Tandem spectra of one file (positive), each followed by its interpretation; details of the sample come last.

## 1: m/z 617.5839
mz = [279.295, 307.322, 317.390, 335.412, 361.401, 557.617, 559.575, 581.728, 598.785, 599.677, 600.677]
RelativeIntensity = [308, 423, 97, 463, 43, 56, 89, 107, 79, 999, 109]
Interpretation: Best ion formula, uncertain: C41H77O3+. A better scan would help confirm this. Much of the strong signal is not assigned to this ion. RT = 63.1 min

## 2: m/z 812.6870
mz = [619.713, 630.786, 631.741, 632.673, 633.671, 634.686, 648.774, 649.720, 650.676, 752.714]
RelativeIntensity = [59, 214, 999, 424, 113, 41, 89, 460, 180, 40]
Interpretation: Best ion formula, uncertain: C48H92NO8+. The selected precursor is its M+2 isotope peak. RT = 62.7 min

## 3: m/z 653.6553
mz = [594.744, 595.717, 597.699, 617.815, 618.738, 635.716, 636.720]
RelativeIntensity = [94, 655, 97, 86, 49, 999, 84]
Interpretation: Likely inorganic or metal-containing ion. Confidence 0.65. RT = 62.8 min

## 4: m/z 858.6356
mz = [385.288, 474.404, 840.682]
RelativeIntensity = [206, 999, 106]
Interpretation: The ion is C51H89NO7P+. A better scan would help confirm this. RT = 62.9 min

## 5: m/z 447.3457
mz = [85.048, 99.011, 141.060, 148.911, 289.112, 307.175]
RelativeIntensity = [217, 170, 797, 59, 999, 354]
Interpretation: Best ion formula, uncertain: C28H47O4+. A better scan would help confirm this. Much of the strong signal is not assigned to this ion. RT = 62.8 min

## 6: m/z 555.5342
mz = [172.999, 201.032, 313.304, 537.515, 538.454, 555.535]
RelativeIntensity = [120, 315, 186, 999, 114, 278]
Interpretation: Best ion formula, uncertain: C35H71O4+. A better scan would help confirm this. Much of the strong signal is not assigned to this ion. RT = 63.3 min

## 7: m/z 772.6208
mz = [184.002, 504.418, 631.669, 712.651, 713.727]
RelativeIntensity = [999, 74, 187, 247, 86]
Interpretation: Best ion formula, uncertain: C44H87NO7P+. RT = 63.2 min

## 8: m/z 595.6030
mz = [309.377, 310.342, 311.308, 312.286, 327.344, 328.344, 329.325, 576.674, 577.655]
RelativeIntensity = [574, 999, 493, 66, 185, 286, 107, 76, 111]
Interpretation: Best ion formula, uncertain: C38H77N2O2+. The selected precursor is its M+2 isotope peak. RT = 62.7 min

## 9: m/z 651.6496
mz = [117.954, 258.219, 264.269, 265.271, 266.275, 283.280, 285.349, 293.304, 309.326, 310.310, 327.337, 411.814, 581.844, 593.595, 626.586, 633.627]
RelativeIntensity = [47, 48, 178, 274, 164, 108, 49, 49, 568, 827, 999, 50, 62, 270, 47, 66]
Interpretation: Likely inorganic or metal-containing ion. A better scan would help confirm this. Confidence 0.78. RT = 62.7 min

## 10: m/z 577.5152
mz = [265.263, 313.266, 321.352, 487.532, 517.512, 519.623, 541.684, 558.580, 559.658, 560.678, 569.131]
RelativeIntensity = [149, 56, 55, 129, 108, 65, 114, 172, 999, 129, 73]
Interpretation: Likely inorganic or metal-containing ion. Confidence 0.65. RT = 63.4 min

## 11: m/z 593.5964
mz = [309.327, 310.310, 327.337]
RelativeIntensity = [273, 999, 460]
ion = ["C20H41N2+", "C20H40NO+", "C20H43N2O+"]
Interpretation: Likely CCCCCCCCCCCCCCCCCC(=O)NCCNC(=O)CCCCCCCCCCCCCCCCC or a close isomer (C38H76N2O2, [M+H]+). Confidence 0.75. RT = 62.6 min.
Candidates for C38H76N2O2 [M+H]+, with the chance of each: CCCCCCCCCCCCCCCCCC(=O)NCCNC(=O)CCCCCCCCCCCCCCCCC (0.75) | none of these (0.25)

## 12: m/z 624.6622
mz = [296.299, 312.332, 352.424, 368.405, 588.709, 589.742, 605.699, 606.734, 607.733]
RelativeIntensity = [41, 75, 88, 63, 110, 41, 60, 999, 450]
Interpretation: The ion is C41H86NO2+. A better scan would help confirm this. RT = 63.1 min

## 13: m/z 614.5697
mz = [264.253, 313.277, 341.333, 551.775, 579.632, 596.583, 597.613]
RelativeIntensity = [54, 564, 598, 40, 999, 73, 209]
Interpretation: Best ion formula, uncertain: C37H76NO5+. A better scan would help confirm this. Much of the strong signal is not assigned to this ion. RT = 63.3 min

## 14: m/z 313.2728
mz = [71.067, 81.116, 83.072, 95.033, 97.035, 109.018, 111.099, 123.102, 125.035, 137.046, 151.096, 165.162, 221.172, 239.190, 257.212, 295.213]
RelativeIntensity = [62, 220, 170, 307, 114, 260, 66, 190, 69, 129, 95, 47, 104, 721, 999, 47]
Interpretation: Best ion formula, uncertain: C19H37O3+. Much of the strong signal is not assigned to this ion. RT = 63.3 min

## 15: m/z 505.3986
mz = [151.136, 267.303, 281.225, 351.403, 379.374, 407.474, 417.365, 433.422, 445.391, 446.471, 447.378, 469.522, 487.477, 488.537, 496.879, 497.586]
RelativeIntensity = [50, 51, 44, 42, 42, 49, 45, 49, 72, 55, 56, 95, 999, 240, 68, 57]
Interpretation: Best ion formula, uncertain: C30H53N2O4+. A better scan would help confirm this. Much of the strong signal is not assigned to this ion. RT = 63.1 min

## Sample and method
Organism: Homo sapiens
MS platform: LTQ Orbitrap Velos
Sample metadata: time: 7 hours; treatment: MERS-CoV delta16 mutant infection; method: lipidomics, positive mode; material: Calu-3 2B4 cells
Study: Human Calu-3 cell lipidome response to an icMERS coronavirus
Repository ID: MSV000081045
